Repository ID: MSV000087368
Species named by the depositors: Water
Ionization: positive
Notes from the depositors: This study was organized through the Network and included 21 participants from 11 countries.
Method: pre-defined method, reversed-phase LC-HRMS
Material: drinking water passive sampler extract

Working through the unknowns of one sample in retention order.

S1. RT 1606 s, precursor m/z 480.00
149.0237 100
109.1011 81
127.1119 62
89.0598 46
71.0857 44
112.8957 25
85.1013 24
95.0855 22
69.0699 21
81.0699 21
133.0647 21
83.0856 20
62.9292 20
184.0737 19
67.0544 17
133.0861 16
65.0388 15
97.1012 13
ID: Likely inorganic or metal-containing ion. A better scan would help confirm this.

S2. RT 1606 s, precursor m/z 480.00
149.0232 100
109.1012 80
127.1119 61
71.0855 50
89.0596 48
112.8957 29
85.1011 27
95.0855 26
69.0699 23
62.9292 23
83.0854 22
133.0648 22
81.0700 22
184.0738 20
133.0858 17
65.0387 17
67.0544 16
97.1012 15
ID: Likely inorganic or metal-containing ion. A better scan would help confirm this.

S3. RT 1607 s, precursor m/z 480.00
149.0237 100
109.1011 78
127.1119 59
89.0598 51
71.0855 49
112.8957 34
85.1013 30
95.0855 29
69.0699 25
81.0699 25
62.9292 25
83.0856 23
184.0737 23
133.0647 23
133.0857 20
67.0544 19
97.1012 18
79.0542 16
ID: Likely inorganic or metal-containing ion. A better scan would help confirm this.
